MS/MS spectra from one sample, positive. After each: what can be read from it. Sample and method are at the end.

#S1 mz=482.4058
strong (>30%): 283.1756 [C12H27O7+]
medium (5-30%): 284.1794 177.1126 133.0863 89.0599
weak (<5%): 45.0340
What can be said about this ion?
Likely formula C25H52O7 ([M+NH4]+, ion C25H56NO7+). Estimated probability 0.86. RT = 643 s.
Structure candidates for C25H52O7 [M+NH4]+, most likely first: CCCCCCCCCCCCCOCCOCCOCCOCCOCCOCCO 0.24; CCCCCCCCCCCC(C)OCCOCCOCCOCCOCCOCCO (in silico) 0.08; none of these 0.68

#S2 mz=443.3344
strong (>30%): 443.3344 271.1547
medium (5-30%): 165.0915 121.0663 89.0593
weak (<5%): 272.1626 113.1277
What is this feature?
Ion formula C23H48NaO6+; adduct and structure open. Another ion of the same compound would help confirm this. RT = 645 s

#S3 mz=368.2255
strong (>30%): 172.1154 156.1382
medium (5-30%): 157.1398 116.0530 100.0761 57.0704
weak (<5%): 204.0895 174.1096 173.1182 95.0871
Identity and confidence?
Ranked ion formulas (unconfirmed): C20H34NO3S+ (score 0.89, explains 75%). If right, neutral C20H33NO3S, [M+H]+. Assuming C20H34NO3S+: peaks explained: 172.1154 C9H18NS+, 156.1382 C9H18NO+, 116.0530 C5H10NS+, 100.0761 C5H10NO+, 57.0704 C4H9+. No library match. RT = 645 s

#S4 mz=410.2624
strong (>30%): 410.2614 [precursor] 269.2002 [C18H25N2+] 227.0636 [C13H11N2S+] 185.1069 [C12H13N2+] 184.0992 [C12H12N2+•]
medium (5-30%): 228.0648 200.0525 [C12H10NS+] 194.0852 135.0888 108.0685 93.0567 83.0853 [C6H11+]
weak (<5%): 183.0951 [C9H15N2S+] 168.0828
Annotation?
Tentative composition C25H36N3S+. Estimated probability 0.69. RT = 652 s

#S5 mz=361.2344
strong (>30%): 172.1160 [C9H18NS+] 156.1385 [C9H18NO+] 116.0531 [C5H10NS+]
medium (5-30%): 100.0761 [C5H10NO+] 57.0705 [C4H9+]
weak (<5%): 174.1108 173.1189 157.1413 79.0230
Identity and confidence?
Tentative composition C18H37N2OS2+. Estimated probability 0.57. RT = 659 s.
Structure candidates for C18H36N2OS2 [M+H]+, most likely first: CCCCN(CCCC)C(=S)OC(=S)N(CCCC)CCCC (in silico) 0.14; none of these 0.86

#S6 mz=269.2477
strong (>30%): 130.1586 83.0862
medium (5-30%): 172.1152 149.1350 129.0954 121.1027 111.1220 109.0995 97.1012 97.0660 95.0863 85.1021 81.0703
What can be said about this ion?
Ion formula C17H33O2+; adduct and structure open. Much of the strong signal is not assigned to this ion. RT = 665 s

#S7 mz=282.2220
strong (>30%): 282.2220 [precursor] 134.0966 [C9H12N+]
medium (5-30%): 106.0654 [C7H8N+]
weak (<5%): 211.1364 210.1268 [C15H16N+] 135.1011 133.0900 94.0642 [C6H8N+] 93.0578
Annotation?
[M+H]+ of C20H27N; best candidate, uncertain: N-phenyl-4-(2,4,4-trimethylpentan-2-yl)aniline, CC(C)(C)CC(C)(C)c1ccc(Nc2ccccc2)cc1. Likely class: Benzene and substituted derivatives. Estimated probability 0.57. RT = 666 s.
Structure candidates for C20H27N [M+H]+, most likely first: N-phenyl-4-(2,4,4-trimethylpentan-2-yl)aniline, CC(C)(C)CC(C)(C)c1ccc(Nc2ccccc2)cc1 0.57; DBDPA, CC(C)(C)c1ccc(Nc2ccc(C(C)(C)C)cc2)cc1 0.10; 4-(2-methylheptan-2-yl)-N-phenylaniline, CCCCCC(C)(C)c1ccc(Nc2ccccc2)cc1 0.06; none of these 0.27

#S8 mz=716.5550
strong (>30%): 133.0868 [C6H13O3+] 89.0602 [C4H9O2+]
medium (5-30%): 716.5513 [precursor] 177.1117 [C8H17O4+] 85.1016 [C6H13+] 71.0855 [C5H11+]
weak (<5%): 127.1486 [C9H19+] 117.0913 90.0630 87.0444 [C4H7O2+] 73.0655 [C4H9O+] 57.0706 45.0338 [C2H5O+]
Identity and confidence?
[M+NH4]+ of C36H74O12; a weak lead is CCCCCCCCCCCCCCOCCOCCOCCOCCOCCOCCOCCOCCOCCOCCOCCO or something close to it. Likely class: Organooxygen compounds. Estimated probability 0.56. RT = 670 s.
Structure candidates for C36H74O12 [M+NH4]+, most likely first: CCCCCCCCCCCCCCOCCOCCOCCOCCOCCOCCOCCOCCOCCOCCOCCO 0.56; none of these 0.44

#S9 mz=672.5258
strong (>30%): 672.5269 [precursor] 133.0866 [C6H13O3+] 89.0603 [C4H9O2+]
medium (5-30%): 655.5006 [C34H71O11+] 177.1134 99.1177 [C7H15+] 87.0453 85.1013 [C6H13+] 71.0864 [C5H11+]
weak (<5%): 285.2828 117.0897 107.0710 57.0710 45.0346
Annotation?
[M+NH4]+ of C34H70O11; a weak lead is CCCCCCCCCCCCCCOCCOCCOCCOCCOCCOCCOCCOCCOCCOCCO or something close to it. Likely class: Organooxygen compounds. Estimated probability 0.58. RT = 670 s.
Structure candidates for C34H70O11 [M+NH4]+, most likely first: CCCCCCCCCCCCCCOCCOCCOCCOCCOCCOCCOCCOCCOCCOCCO 0.58; none of these 0.42

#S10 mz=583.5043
strong (>30%): 583.5052 [precursor] 567.4473 115.0870 [C5H11N2O+] 89.0602
medium (5-30%): 568.4494 371.2267 324.2518 323.2719 285.2796 [C18H37O2+] 177.1128 133.0869 116.0711 [C5H10NO2+] 71.0868 70.0653 [C4H8N+]
What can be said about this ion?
Likely formula C34H66N2O5 ([M+H]+, ion C34H67N2O5+). Likely class: Carboxylic acids and derivatives. Estimated probability 0.96. RT = 672 s.
Structure candidates for C34H66N2O5 [M+H]+, most likely first: CCCCCCCCCCCCCCC(=O)OC(CCCCCC)CCCCCCC(=O)NC(CCCN)C(=O)O 0.09; CCCCCCCCCCCC(CC(=O)NC(CCCN)C(=O)O)OC(=O)CCCCCCCCCCCC(C)C (in silico) 0.03; none of these 0.88

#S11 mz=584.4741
strong (>30%): 584.4736 [precursor] 567.4466 [C30H63O9+] 89.0600 [C4H9O2+]
medium (5-30%): 568.4495 371.2271 [C16H35O9+] 285.2788 [C18H37O2+] 177.1128 [C8H17O4+] 133.0871 116.0714 115.0874 85.1015 [C6H13+]
weak (<5%): 329.3036 71.0865 70.0662
Best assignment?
[M+NH4]+ of C30H62O9; a weak lead is CCCCCCCCCCCCCCOCCOCCOCCOCCOCCOCCOCCOCCO or something close to it. Likely class: Organooxygen compounds. Estimated probability 0.59. RT = 672 s.
Structure candidates for C30H62O9 [M+NH4]+, most likely first: CCCCCCCCCCCCCCOCCOCCOCCOCCOCCOCCOCCOCCO 0.59; none of these 0.41

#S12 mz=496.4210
strong (>30%): 479.3939 [C26H55O7+] 283.1752 [C12H27O7+] 177.1124 133.0864 89.0601
medium (5-30%): 496.4202 [precursor] 480.3966 285.2787 284.1763 85.1025 71.0854 [C5H11+] 45.0340 [C2H5O+]
weak (<5%): 239.1512 221.1390
What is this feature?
[M+NH4]+ of C26H54O7; a weak lead is 3,6,9,12,15,18-Hexaoxadotriacontan-1-ol, CCCCCCCCCCCCCCOCCOCCOCCOCCOCCOCCO or something close to it. Likely class: Organooxygen compounds. Estimated probability 0.67. RT = 674 s.
Structure candidates for C26H54O7 [M+NH4]+, most likely first: 3,6,9,12,15,18-Hexaoxadotriacontan-1-ol, CCCCCCCCCCCCCCOCCOCCOCCOCCOCCOCCO 0.67; none of these 0.33

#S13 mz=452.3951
strong (>30%): 435.3677 [C24H51O6+] 239.1494 [C10H23O6+] 177.1139 133.0860 89.0602
medium (5-30%): 436.3732 285.2791 151.0993 85.1022 71.0864 [C5H11+] 57.0709 45.0335 [C2H5O+]
weak (<5%): 197.2281 195.1272
What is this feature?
[M+NH4]+ of C24H50O6; a weak lead is CCCCCCCCCCCCCCOCCOCCOCCOCCOCCO or something close to it. Likely class: Organooxygen compounds. Estimated probability 0.54. RT = 675 s.
Structure candidates for C24H50O6 [M+NH4]+, most likely first: CCCCCCCCCCCCCCOCCOCCOCCOCCOCCO 0.54; none of these 0.46

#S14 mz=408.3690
strong (>30%): 391.3429 [C22H47O5+] 195.1234 [C8H19O5+] 133.0866 89.0605
medium (5-30%): 392.3460 177.1133 151.0978 107.0710 [C4H11O3+] 85.1019 [C6H13+] 71.0865 [C5H11+] 57.0713 45.0338 [C2H5O+]
weak (<5%): 285.2808 90.0646
Annotation?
[M+NH4]+ of C22H46O5; a weak lead is 2-[2-[2-(2-tetradecoxyethoxy)ethoxy]ethoxy]ethanol, CCCCCCCCCCCCCCOCCOCCOCCOCCO or something close to it. Likely class: Organooxygen compounds. Estimated probability 0.68. RT = 676 s.
Structure candidates for C22H46O5 [M+NH4]+, most likely first: 2-[2-[2-(2-tetradecoxyethoxy)ethoxy]ethoxy]ethanol, CCCCCCCCCCCCCCOCCOCCOCCOCCO 0.68; none of these 0.32

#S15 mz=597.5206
strong (>30%): 597.5198 [precursor] 115.0867 [C5H11N2O+]
medium (5-30%): 133.0971 [C5H13N2O2+] 116.0712 [C5H10NO2+] 70.0656 [C4H8N+]
weak (<5%): 355.2969 338.2711 337.2873 159.0762
What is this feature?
Likely formula C35H68N2O5 ([M+H]+, ion C35H69N2O5+). Likely class: Carboxylic acids and derivatives. Estimated probability 0.98. RT = 677 s.
Structure candidates for C35H68N2O5 [M+H]+, most likely first: CCCCCCCCCCCCC(CC(=O)NC(CCCN)C(=O)O)OC(=O)CCCCCCCCCCCC(C)C (in silico) 0.10; CC(C)CCCCCCCCCCCC(=O)OC(CCCCCCCCCC(C)C)CC(=O)NC(CCCN)C(=O)O (in silico) 0.05; CCCCCCCCCCCCCCC(=O)OC(CCCCCCC)CCCCCCC(=O)NC(CCCN)C(=O)O 0.03; 5-amino-2-(9-undecanoyloxynonadecanoylamino)pentanoic acid, CCCCCCCCCCC(=O)OC(CCCCCCCCCC)CCCCCCCC(=O)NC(CCCN)C(=O)O 0.03; none of these 0.79

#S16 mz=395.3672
strong (>30%): 395.3670 [precursor]
medium (5-30%): 173.1336 159.1173 [C12H15+] 157.1005 [C12H13+] 147.1174 [C11H15+] 145.1016 [C11H13+] 133.1011 [C10H13+] 131.0852 [C10H11+] 117.0701 [C9H9+] 107.0854 [C8H11+] 105.0702 [C8H9+] 95.0857 [C7H11+] 91.0544 [C7H7+] 81.0698 [C6H9+]
Best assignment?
Tentative composition C29H47+. Likely class: Steroids and steroid derivatives. Estimated probability 0.88. RT = 679 s.
Structure candidates, most likely first: Ikshusterol, CCC(CCC(C)C1CCC2C3C(O)C=C4CC(O)CCC4(C)C3CCC12C)C(C)C as [M+H-2H2O]+ 0.19; Stigmast-4-ene-3,6-diol, CCC(CCC(C)C1CCC2C3CC(O)C4=CC(O)CCC4(C)C3CCC12C)C(C)C as [M+H-2H2O]+ 0.04; CCC(CCC(C)C1CCC2C3C=CC4=CC=CCC4(C)C3CCC12C)C(C)C as [M+H]+ 0.04; none of these 0.73

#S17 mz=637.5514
strong (>30%): 637.5522 [precursor] 115.0871 [C5H11N2O+]
medium (5-30%): 116.0711 [C5H10NO2+] 70.0656 [C4H8N+]
weak (<5%): 366.3015 159.0772 133.0990 116.0906 97.0781
Identity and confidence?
Likely formula C38H72N2O5 ([M+H]+, ion C38H73N2O5+). Likely class: Carboxylic acids and derivatives. Estimated probability 0.93. RT = 688 s.
Structure candidates for C38H72N2O5 [M+H]+, most likely first: CCCCCCCCC=CCCCCCCCC(=O)OC(CCCCCCC)CCCCCCC(=O)NC(CCCN)C(=O)O 0.12; CCCCCCC=CCCCCCCCC(=O)OC(CCCCCCCC)CCCCCCCC(=O)NC(CCCN)C(=O)O 0.04; CCCCCCCCC=CCCCCCCCC(=O)OC(CCCCCCCCCCCC)CC(=O)NC(CCCN)C(=O)O (in silico) 0.04; CCCCCCCCC=CCCCCCCCCCC(=O)OC(CCCCCC)CCCCCC(=O)NC(CCCN)C(=O)O 0.03; none of these 0.77

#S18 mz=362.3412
strong (>30%): 362.3419 [precursor]
medium (5-30%): 109.1032 100.1129 [C6H14N+] 95.0847 [C7H11+] 83.0857 [C6H11+] 79.0215 69.0693 [C5H9+]
weak (<5%): 284.2973 280.2659 147.1228 81.0693 [C6H9+] 55.0537 [C4H7+]
Annotation?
Likely formula C24H43NO ([M+H]+, ion C24H44NO+). This scan alone may not settle the call. Estimated probability 0.89. RT = 692 s

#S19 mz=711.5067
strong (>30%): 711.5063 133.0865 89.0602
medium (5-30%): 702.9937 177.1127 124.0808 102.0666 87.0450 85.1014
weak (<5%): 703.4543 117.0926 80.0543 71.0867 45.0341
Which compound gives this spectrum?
Low-mass fragments fit 133.0865 C6H13O3+, 89.0602 C4H9O2+, 85.1014 C6H13+. Commonly read as 133.0865 (polyethylene glycol unit), 89.0602 (polyethylene glycol unit), though other structures fit. No formula scored well. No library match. RT = 695 s

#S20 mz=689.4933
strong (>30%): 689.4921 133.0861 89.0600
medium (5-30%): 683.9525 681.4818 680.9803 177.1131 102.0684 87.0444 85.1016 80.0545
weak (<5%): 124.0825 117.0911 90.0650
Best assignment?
Low-mass fragments fit 133.0861 C6H13O3+, 89.0600 C4H9O2+, 87.0444 C4H7O2+, 85.1016 C6H13+. Commonly read as 133.0861 (polyethylene glycol unit), 89.0600 (polyethylene glycol unit), though other structures fit. No formula scored well. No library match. RT = 696 s

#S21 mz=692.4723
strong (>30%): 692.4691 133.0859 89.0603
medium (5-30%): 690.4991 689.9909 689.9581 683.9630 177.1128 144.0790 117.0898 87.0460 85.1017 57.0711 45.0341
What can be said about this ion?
Low-mass fragments fit 133.0859 C6H13O3+, 89.0603 C4H9O2+, 85.1017 C6H13+, 45.0341 C2H5O+. Commonly read as 133.0859 (polyethylene glycol unit), 89.0603 (polyethylene glycol unit), though other structures fit. No formula scored well. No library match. RT = 696 s

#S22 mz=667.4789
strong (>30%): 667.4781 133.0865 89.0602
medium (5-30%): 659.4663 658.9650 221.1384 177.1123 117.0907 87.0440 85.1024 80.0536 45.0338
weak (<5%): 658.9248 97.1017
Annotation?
Low-mass fragments fit 133.0865 C6H13O3+, 117.0907 C6H13O2+, 89.0602 C4H9O2+, 87.0440 C4H7O2+, 45.0338 C2H5O+. Commonly read as 133.0865 (polyethylene glycol unit), 89.0602 (polyethylene glycol unit), though other structures fit. Ranked ion formulas (unconfirmed): C38H67O9+ (score 0.25, explains 57%). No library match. RT = 697 s

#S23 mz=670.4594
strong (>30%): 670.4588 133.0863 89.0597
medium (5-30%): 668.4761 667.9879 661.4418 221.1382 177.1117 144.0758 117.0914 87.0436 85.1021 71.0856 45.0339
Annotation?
Low-mass fragments fit 133.0863 C6H13O3+, 117.0914 C6H13O2+, 89.0597 C4H9O2+, 87.0436 C4H7O2+, 71.0856 C5H11+, 45.0339 C2H5O+. Commonly read as 133.0863 (polyethylene glycol unit), 89.0597 (polyethylene glycol unit), though other structures fit. No formula scored well. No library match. RT = 698 s

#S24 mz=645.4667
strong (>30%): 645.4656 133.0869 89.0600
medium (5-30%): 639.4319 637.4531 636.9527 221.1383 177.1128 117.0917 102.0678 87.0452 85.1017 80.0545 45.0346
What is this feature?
Low-mass fragments fit 89.0600 C4H9O2+, 85.1017 C6H13+. Commonly read as 89.0600 (polyethylene glycol unit), though other structures fit. No formula scored well. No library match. RT = 699 s

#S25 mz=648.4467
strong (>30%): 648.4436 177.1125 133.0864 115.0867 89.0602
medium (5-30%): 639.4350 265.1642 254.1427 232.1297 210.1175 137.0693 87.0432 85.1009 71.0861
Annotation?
Low-mass fragments fit 133.0864 C6H13O3+, 115.0867 C5H11N2O+, 89.0602 C4H9O2+, 85.1009 C6H13+, 71.0861 C5H11+. Commonly read as 133.0864 (polyethylene glycol unit), 89.0602 (polyethylene glycol unit), though other structures fit. No formula scored well. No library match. RT = 699 s

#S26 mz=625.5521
strong (>30%): 625.5515 [precursor] 115.0871 [C5H11N2O+]
medium (5-30%): 366.3012 [C22H40NO3+] 133.0947 116.0711 [C5H10NO2+]
weak (<5%): 623.9541 623.4532 383.3286 365.3170 347.3059 177.1126 159.0775 89.0602 70.0661
Annotation?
Likely formula C37H72N2O5 ([M+H]+, ion C37H73N2O5+). Likely class: Carboxylic acids and derivatives. Estimated probability 0.99. RT = 701 s.
Structure candidates for C37H72N2O5 [M+H]+, most likely first: Ornithine-containing lipid, CC(C)CCCCCCCCCCCC(=O)OC(CCCCCCCCCCCC(C)C)CC(=O)NC(CCCN)C(=O)O 0.13; none of these 0.87

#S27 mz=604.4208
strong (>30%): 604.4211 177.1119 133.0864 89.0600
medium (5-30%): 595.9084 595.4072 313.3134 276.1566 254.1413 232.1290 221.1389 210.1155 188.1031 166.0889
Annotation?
Low-mass fragments fit 133.0864 C6H13O3+, 89.0600 C4H9O2+. Commonly read as 133.0864 (polyethylene glycol unit), 89.0600 (polyethylene glycol unit), though other structures fit. No formula scored well. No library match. RT = 701 s

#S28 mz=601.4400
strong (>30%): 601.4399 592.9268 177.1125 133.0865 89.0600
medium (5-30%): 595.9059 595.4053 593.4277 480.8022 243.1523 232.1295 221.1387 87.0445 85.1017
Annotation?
Low-mass fragments fit 133.0865 C6H13O3+, 89.0600 C4H9O2+, 87.0445 C4H7O2+, 85.1017 C6H13+. Commonly read as 133.0865 (polyethylene glycol unit), 89.0600 (polyethylene glycol unit), though other structures fit. No formula scored well. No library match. RT = 702 s

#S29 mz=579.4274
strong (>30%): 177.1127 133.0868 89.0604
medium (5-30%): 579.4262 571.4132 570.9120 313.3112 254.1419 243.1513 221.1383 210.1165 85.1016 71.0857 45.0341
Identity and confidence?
Low-mass fragments fit 85.1016 C6H13+, 71.0857 C5H11+, 45.0341 C2H5O+. No formula scored well. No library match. RT = 702 s

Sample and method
Source: Streptomyces coelicolor
Mass spectrometer: ESI-qQTOF Impact II
Genotype: host without cluster
Extract: ethyl acetate crude extract
Strain: M1146
Method: positive mode LC-MS/MS
Medium: A1 medium
Project: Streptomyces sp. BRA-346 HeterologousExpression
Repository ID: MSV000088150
